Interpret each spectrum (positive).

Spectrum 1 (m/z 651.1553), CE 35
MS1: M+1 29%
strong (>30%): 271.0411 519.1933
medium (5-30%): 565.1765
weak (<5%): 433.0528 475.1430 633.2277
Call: Tentative formulas, best first: C37H26F3N2O4S+ 0.33. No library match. RT 81.2 min.

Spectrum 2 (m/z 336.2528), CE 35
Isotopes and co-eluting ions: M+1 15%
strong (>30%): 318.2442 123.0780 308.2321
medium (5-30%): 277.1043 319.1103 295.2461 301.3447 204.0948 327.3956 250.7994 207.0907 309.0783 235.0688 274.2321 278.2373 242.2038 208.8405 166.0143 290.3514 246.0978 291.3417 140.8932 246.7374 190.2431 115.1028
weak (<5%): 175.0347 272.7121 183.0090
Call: Tentative composition C20H34NO3+. Some main peaks are unassigned, so the spectrum may be mixed. RT 79.6 min.

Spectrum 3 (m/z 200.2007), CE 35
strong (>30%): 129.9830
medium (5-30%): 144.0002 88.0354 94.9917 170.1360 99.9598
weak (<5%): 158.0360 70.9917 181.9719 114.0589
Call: Tentative composition C12H26NO+. Some main peaks are unassigned, so the spectrum may be mixed. RT 81.2 min.

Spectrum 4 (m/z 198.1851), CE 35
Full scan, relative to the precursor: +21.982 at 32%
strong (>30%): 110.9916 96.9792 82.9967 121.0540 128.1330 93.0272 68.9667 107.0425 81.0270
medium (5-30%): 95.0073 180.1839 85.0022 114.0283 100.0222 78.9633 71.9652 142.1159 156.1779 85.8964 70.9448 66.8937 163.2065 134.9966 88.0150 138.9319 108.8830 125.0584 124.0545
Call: Tentative composition C12H24NO+. Some main peaks are unassigned, so the spectrum may be mixed. RT 79.9 min.

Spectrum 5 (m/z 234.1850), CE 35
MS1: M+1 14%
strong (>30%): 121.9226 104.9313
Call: Tentative composition C15H24NO+. This scan alone may not settle the call. Some main peaks are unassigned, so the spectrum may be mixed. RT 80.2 min.

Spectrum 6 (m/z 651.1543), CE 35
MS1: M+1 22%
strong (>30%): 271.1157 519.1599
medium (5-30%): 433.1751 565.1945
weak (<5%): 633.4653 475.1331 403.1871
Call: Composition C29H31O17+; not identified further. This scan alone may not settle the call. RT 80.1 min.

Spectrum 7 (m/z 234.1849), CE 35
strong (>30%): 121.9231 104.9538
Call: Tentative composition C15H24NO+. Some main peaks are unassigned, so the spectrum may be mixed. RT 80.2 min.

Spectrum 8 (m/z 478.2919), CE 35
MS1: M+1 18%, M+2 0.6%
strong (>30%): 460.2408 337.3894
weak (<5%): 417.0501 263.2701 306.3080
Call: Tentative composition C23H45NO7P+. This scan alone may not settle the call. Some main peaks are unassigned, so the spectrum may be mixed. RT 79.9 min.

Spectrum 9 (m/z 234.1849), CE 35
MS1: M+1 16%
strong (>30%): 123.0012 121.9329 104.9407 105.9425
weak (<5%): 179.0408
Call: Tentative composition C15H24NO+. Some main peaks are unassigned, so the spectrum may be mixed. RT 80.8 min.

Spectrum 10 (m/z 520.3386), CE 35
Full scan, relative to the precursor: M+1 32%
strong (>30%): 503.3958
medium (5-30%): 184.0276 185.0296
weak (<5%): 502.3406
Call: Tentative composition C26H51NO7P+. This scan alone may not settle the call. Some main peaks are unassigned, so the spectrum may be mixed. RT 81.6 min.

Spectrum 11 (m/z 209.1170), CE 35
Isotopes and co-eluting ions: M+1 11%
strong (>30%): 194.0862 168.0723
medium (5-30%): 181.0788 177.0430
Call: Tentative composition C12H17O3+. Some main peaks are unassigned, so the spectrum may be mixed. RT 80.0 min.

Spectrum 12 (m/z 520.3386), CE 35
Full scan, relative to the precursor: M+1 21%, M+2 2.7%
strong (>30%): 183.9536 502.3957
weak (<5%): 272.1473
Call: Tentative composition C26H51NO7P+. Some main peaks are unassigned, so the spectrum may be mixed. RT 80.2 min.

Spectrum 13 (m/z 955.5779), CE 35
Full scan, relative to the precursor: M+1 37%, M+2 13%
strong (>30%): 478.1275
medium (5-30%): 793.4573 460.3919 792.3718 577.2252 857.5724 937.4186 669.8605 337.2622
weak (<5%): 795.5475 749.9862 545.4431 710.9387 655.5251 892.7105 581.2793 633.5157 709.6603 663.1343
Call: Tentative composition C46H89N2O14P2+. This ion alone may not settle the call. RT 79.6 min.

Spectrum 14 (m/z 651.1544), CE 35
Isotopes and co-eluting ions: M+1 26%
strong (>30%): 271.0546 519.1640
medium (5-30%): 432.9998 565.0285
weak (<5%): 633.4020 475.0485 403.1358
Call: Tentative formulas, best first: C23H32N4O16P+ 0.13. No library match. RT 80.7 min.

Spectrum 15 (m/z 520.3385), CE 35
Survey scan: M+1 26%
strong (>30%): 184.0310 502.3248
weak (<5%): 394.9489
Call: Tentative composition C26H51NO7P+. This scan alone may not settle the call. Confidence 0.73. RT 80.7 min.

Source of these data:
Listed for the study as a whole: Petroselinum crispum, blank sample
Acquired on: LTQ-FT (Thermo Fisher Scientific)
Sample metadata: cultivar: Paramount; organism: Petroselinum crispum; treatment: greenhouse grown; tissue: shoot
Data set: LC-MS analysis of parsley
